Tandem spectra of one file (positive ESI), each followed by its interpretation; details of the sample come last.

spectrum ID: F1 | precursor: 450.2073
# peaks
70.066(19%) [C4H8N+]
72.081(20%) [C4H10N+]
86.096(53%) [C5H12N+]
104.052(13%)
110.071(22%) [C5H8N3+]
119.049(13%) [C8H7O+]
120.080(74%) [C8H10N+]
126.091(15%) [C7H12NO+]
127.086(36%) [C6H11N2O+]
129.102(20%) [C6H13N2O+]
136.075(100%) [C8H10NO+]
147.113(16%) [C6H15N2O2+]
155.115(12%)
159.090(27%) [C10H11N2+]
159.112(35%) [C7H15N2O2+]
175.089(15%)
187.104(16%)
187.144(19%) [C9H19N2O2+]
200.139(22%) [C9H18N3O2+]
201.123(16%) [C9H17N2O3+]
204.133(15%) [C8H18N3O3+]
206.118(60%) [C12H16NO2+]
207.119(13%)
215.139(20%) [C10H19N2O3+]
239.174(33%) [C13H23N2O2+]
255.106(26%) [C9H19O8+]
277.191(13%) [C16H25N2O2+]
279.131(15%)
Annotation: Tentative composition C18H32N3O10+. This spectrum alone may not be enough to confirm it. Confidence 0.52. It comes off at 3.4 min.

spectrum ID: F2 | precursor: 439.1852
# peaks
86.096(8%) [C5H12N+]
110.071(5%)
120.080(14%) [C8H10N+]
129.102(4%)
147.043(11%) [C9H7O2+]
201.054(100%) [C12H9O3+]
202.057(14%)
204.100(5%) [C12H14NO2+]
206.116(10%) [C12H16NO2+]
215.138(7%) [C10H19N2O3+]
244.059(4%) [C13H10NO4+]
256.060(57%) [C14H10NO4+]
257.063(10%)
265.085(8%) [C17H13O3+]
277.191(4%)
291.065(18%) [C18H11O4+]
292.069(4%)
294.216(5%)
296.105(5%) [C21H14NO+]
297.110(7%)
298.107(18%) [C17H16NO4+]
309.111(4%)
323.091(75%) [C19H15O5+]
324.094(17%)
394.164(8%) [C23H24NO5+ (loss of CH3NO)]
422.159(33%) [C24H24NO6+ (loss of NH3)]
423.163(9%)
439.184(23%) [precursor]
Annotation: Ion C24H27N2O6+, likely [M+H]+ of C24H26N2O6; structure open. Confidence 0.84. It comes off at 3.4 min.

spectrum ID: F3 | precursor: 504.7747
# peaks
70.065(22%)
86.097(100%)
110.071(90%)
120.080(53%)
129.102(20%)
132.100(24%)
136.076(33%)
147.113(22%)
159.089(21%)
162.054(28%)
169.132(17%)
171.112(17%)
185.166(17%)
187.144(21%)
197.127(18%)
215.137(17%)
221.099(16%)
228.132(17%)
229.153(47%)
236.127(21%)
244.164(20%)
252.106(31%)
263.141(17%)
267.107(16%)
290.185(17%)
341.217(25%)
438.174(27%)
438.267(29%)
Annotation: Small ions: 86.097 C5H12N+, 70.065 C4H8N+. Commonly read as 86.097 (leucine or isoleucine immonium), 70.065 (proline immonium), though other structures fit. It comes off at 3.5 min.

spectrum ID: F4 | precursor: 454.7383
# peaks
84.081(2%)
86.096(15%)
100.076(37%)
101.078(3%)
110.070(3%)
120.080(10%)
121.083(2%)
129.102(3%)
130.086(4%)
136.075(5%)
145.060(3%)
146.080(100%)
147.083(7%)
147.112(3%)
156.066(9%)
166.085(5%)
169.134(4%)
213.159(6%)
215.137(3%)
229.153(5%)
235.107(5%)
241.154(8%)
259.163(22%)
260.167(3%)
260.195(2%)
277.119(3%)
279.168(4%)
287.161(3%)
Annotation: Small ions: 146.080 C6H12NO3+, 86.096 C5H12N+. It comes off at 3.5 min.

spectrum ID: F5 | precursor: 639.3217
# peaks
116.070(36%) [C5H10NO2+]
120.080(24%) [C8H10N+]
187.143(15%) [C9H19N2O2+]
200.091(13%) [C9H14NO4+]
215.138(11%) [C10H19N2O3+]
218.102(28%) [C9H16NO5+]
236.112(18%) [C9H18NO6+]
251.138(25%) [C13H19N2O3+]
263.138(100%) [C14H19N2O3+]
264.141(17%)
265.154(42%) [C14H21N2O3+]
269.149(19%) [C13H21N2O4+]
279.133(35%) [C14H19N2O4+]
293.149(38%) [C15H21N2O4+]
295.164(74%) [C15H23N2O4+]
296.167(13%)
297.144(17%)
313.175(62%)
314.178(11%)
323.159(57%)
331.185(46%)
341.170(32%)
359.180(20%)
426.201(12%)
440.217(24%)
470.227(29%)
555.279(13%)
585.290(15%) [C30H41N4O8+ (loss of 3 H2O)]
Annotation: Ion C30H47N4O11+, likely [M+H]+ of C30H46N4O11; structure open. Likely class: Carboxylic acids and derivatives. A better scan would help confirm this. Confidence 0.88. It comes off at 3.5 min.
Chance of each structure for C30H46N4O11 [M+H]+: CC(C)CC(NC(=O)C(NCC(=O)C(O)C(O)C(O)CO)C(C)O)C(=O)NC(Cc1ccccc1)C(=O)N1CCCC1C(=O)O (in silico): 15%; none of these: 85%

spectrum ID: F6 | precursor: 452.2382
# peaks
84.045(2%)
84.081(2%)
86.096(12%) [C5H12N+]
100.075(36%) [C5H10NO+]
101.077(2%)
110.070(4%)
120.081(12%) [C8H10N+]
128.069(2%)
129.101(4%)
136.075(5%) [C8H10NO+]
143.116(2%)
146.080(100%) [C6H12NO3+]
147.083(9%)
147.112(2%)
156.066(6%) [C7H10NO3+]
166.085(4%)
169.132(3%)
183.112(2%)
197.128(2%)
201.121(2%)
206.117(2%)
213.158(7%) [C11H21N2O2+]
215.136(2%)
229.153(2%)
241.152(6%) [C12H21N2O3+]
259.164(17%) [C12H23N2O4+]
260.167(3%)
269.147(2%)
Annotation: Ion C22H34N3O7+, likely [M+H]+ of C22H33N3O7; structure open. Likely class: Carboxylic acids and derivatives. Confidence 0.87. It comes off at 3.5 min.

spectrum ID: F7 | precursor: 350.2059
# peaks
84.082(1%)
86.096(42%) [C5H12N+]
87.099(2%)
91.054(2%)
93.069(1%)
103.054(4%)
110.071(2%)
120.080(100%) [C8H10N+]
121.083(7%)
123.042(2%)
129.104(2%)
130.065(2%)
132.101(6%) [C6H14NO2+]
136.061(3%)
146.060(3%)
147.112(2%)
149.060(4%)
157.133(50%) [C8H17N2O+]
158.135(4%)
166.085(11%) [C9H12NO2+]
185.128(4%)
188.069(9%) [C11H10NO2+]
191.116(6%) [C11H15N2O+]
203.140(5%)
219.115(2%)
279.169(3%)
288.199(2%)
294.243(12%)
Annotation: Tentatively Ala-Leu-Phe, CC(C)CC(NC(=O)C(C)N)C(=O)NC(Cc1ccccc1)C(=O)O or a related isomer (C18H27N3O4, [M+H]+). Likely class: Polypeptides. Confidence 0.53. It comes off at 3.5 min.
Chance of each structure for C18H27N3O4 [M+H]+: Ala-Leu-Phe, CC(C)CC(NC(=O)C(C)N)C(=O)NC(Cc1ccccc1)C(=O)O: 40%; Ala-Ile-Phe, CCC(C)C(NC(=O)C(C)N)C(=O)NC(Cc1ccccc1)C(=O)O: 4%; Ala-Phe-Leu, CC(C)CC(NC(=O)C(Cc1ccccc1)NC(=O)C(C)N)C(=O)O: 3%; none of these: 53%

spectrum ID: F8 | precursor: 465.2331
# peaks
72.081(15%) [C4H10N+]
86.096(65%) [C5H12N+]
110.071(32%) [C5H8N3+]
120.080(100%) [C8H10N+]
121.083(14%)
129.100(19%) [C6H13N2O+]
130.066(12%) [C9H8N+]
130.087(14%) [C6H12NO2+]
136.075(45%) [C8H10NO+]
141.065(36%) [C6H9N2O2+]
143.118(16%) [C7H15N2O+]
147.115(24%) [C11H15+]
156.077(13%)
159.076(48%) [C6H11N2O3+]
166.086(31%) [C9H12NO2+]
183.149(12%) [C10H19N2O+]
185.163(12%) [C10H21N2O+]
186.087(16%) [C7H12N3O3+]
187.071(40%) [C7H11N2O4+]
196.143(12%) [C10H18N3O+]
197.128(19%) [C10H17N2O2+]
201.123(22%) [C9H17N2O3+]
214.155(12%) [C10H20N3O2+]
215.138(16%) [C10H19N2O3+]
220.131(16%) [C13H18NO2+]
237.158(19%) [C13H21N2O2+]
279.169(25%) [C15H23N2O3+]
310.177(14%)
Annotation: Ion C22H33N4O7+, likely [M+H]+ of C22H32N4O7; structure open. Confidence 0.86. It comes off at 3.5 min.

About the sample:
Organism or sample type: Mus musculus
Mass spectrometer: maXis
Preparation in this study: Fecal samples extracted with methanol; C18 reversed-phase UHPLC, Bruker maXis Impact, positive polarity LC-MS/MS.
This injection: extract: methanol; method: C18 RP-UHPLC, positive mode, maXis Impact; material: feces
Study: SEED Mouse Fecal
Repository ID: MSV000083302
